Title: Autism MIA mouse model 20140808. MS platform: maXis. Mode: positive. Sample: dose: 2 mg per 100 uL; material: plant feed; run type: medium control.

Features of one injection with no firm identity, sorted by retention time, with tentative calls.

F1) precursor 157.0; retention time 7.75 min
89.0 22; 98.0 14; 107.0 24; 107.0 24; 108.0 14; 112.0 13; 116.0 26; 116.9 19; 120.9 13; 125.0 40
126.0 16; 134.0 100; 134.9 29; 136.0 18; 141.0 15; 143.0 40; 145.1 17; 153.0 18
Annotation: Likely inorganic or metal-containing ion. Estimated probability 0.80.

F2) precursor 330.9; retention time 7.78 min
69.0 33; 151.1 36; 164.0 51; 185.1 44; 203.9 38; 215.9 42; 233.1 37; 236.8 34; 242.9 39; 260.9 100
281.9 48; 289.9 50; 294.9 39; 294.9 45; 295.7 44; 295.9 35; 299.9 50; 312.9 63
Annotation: Likely inorganic or metal-containing ion. Estimated probability 0.65.

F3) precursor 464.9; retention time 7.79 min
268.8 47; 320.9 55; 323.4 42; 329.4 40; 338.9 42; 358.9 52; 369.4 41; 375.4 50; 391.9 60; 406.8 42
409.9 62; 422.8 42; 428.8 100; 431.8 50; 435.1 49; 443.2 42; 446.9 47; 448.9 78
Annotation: Likely inorganic or metal-containing ion. Estimated probability 0.65.

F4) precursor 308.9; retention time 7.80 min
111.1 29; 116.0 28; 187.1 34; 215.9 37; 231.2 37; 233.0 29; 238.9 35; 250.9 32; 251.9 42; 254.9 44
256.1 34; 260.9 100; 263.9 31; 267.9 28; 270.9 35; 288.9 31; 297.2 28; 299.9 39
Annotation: Likely inorganic or metal-containing ion. Estimated probability 0.65.

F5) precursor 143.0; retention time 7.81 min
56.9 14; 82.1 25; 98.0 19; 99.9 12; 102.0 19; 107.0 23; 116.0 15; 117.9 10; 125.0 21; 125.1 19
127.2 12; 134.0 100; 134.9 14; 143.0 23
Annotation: Likely inorganic or metal-containing ion. Estimated probability 0.65.

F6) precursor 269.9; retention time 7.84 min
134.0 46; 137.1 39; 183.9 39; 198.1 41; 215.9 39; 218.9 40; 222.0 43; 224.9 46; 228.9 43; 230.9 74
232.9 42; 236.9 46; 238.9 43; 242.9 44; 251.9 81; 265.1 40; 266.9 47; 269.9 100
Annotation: Likely inorganic or metal-containing ion. Estimated probability 0.65.

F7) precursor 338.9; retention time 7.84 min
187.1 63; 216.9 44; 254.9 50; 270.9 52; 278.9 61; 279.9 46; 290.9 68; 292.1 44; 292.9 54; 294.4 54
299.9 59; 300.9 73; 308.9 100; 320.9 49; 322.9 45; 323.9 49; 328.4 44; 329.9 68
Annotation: Likely inorganic or metal-containing ion. Estimated probability 0.65.

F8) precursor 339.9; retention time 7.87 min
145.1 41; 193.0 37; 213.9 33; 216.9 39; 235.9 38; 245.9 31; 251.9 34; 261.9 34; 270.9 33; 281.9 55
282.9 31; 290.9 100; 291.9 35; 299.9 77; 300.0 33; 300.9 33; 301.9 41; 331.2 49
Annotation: Likely inorganic or metal-containing ion. Estimated probability 0.65.

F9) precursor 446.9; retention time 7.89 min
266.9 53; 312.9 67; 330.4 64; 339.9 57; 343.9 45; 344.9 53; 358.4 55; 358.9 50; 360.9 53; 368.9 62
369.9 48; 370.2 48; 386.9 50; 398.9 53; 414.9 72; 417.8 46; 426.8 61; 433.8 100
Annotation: Likely inorganic or metal-containing ion. Estimated probability 0.65.

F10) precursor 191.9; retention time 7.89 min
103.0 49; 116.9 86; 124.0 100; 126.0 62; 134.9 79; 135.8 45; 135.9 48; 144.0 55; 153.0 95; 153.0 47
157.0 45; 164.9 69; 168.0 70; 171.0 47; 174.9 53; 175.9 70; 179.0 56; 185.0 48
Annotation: Likely inorganic or metal-containing ion. Estimated probability 0.65.

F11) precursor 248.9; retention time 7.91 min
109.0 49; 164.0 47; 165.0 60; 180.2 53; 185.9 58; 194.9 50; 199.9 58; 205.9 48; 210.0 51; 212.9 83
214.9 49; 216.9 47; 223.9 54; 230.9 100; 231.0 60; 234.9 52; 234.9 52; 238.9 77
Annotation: Likely inorganic or metal-containing ion. Estimated probability 0.65.

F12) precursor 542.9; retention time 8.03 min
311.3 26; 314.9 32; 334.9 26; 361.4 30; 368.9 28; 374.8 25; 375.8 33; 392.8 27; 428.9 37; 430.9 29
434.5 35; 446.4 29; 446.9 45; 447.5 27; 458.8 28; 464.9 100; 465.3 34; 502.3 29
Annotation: Likely inorganic or metal-containing ion. Estimated probability 0.65.

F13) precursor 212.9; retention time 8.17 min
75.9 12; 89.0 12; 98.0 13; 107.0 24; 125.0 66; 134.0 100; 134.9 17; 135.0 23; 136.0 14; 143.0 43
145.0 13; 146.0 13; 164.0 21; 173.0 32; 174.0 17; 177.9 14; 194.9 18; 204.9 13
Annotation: Likely inorganic or metal-containing ion. Estimated probability 0.65.

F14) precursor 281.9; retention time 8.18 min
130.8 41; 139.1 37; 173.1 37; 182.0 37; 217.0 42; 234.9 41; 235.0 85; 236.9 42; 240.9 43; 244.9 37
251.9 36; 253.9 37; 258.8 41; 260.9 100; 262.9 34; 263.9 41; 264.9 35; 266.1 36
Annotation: Likely inorganic or metal-containing ion. Estimated probability 0.65.

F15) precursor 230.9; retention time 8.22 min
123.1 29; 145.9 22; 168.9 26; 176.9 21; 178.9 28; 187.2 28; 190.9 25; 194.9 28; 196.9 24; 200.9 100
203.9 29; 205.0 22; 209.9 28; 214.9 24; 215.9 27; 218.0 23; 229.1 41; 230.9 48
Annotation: Likely inorganic or metal-containing ion. Estimated probability 0.65.

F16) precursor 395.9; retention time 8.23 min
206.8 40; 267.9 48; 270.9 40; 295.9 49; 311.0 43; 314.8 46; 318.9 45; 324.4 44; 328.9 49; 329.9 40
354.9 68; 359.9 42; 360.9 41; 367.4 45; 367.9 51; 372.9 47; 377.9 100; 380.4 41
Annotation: Likely inorganic or metal-containing ion. Estimated probability 0.65.

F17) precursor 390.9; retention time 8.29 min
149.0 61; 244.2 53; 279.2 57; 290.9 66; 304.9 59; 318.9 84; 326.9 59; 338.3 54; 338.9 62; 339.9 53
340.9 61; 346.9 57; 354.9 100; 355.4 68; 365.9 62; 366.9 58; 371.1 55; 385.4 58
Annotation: Likely inorganic or metal-containing ion. Estimated probability 0.65.

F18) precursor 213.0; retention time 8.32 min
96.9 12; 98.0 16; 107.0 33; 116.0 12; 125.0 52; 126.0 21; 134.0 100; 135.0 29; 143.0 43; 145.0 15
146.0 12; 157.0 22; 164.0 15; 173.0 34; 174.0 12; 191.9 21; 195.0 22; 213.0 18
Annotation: Likely inorganic or metal-containing ion. Estimated probability 0.65.

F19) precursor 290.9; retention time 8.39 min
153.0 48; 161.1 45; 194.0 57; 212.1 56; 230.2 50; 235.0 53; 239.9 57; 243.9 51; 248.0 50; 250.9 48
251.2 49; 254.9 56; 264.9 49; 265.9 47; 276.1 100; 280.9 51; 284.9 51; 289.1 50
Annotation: Likely inorganic or metal-containing ion. Estimated probability 0.65.

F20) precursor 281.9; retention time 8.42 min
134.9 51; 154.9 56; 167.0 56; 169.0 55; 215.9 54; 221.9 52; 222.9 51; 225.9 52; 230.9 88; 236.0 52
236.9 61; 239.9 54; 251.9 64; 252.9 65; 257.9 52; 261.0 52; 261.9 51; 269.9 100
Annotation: Likely inorganic or metal-containing ion. Estimated probability 0.65.

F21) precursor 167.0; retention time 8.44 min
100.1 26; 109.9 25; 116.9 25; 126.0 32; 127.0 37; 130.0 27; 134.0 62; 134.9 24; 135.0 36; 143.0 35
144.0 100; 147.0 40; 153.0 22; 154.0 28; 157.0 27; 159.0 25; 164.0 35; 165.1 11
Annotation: Likely inorganic or metal-containing ion. Estimated probability 0.65.

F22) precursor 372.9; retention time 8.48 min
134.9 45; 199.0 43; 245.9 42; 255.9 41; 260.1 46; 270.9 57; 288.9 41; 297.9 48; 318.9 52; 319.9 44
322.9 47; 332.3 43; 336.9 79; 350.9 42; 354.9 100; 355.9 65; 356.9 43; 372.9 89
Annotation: Likely inorganic or metal-containing ion. Estimated probability 0.65.

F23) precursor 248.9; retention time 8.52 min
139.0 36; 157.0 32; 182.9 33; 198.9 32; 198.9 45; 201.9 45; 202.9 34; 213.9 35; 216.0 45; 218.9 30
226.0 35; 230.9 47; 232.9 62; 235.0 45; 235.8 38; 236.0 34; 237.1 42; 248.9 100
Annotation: Likely inorganic or metal-containing ion. Estimated probability 0.65.

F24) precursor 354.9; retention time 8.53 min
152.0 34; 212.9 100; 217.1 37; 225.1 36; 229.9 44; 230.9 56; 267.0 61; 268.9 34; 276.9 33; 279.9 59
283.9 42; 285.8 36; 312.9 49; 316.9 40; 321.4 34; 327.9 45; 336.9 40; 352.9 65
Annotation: Likely inorganic or metal-containing ion. Estimated probability 0.65.

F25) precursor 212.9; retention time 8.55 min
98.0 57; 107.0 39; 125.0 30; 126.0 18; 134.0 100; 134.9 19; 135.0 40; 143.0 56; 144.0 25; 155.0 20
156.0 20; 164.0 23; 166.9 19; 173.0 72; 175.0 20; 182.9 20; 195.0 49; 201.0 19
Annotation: Likely inorganic or metal-containing ion. Estimated probability 0.65.
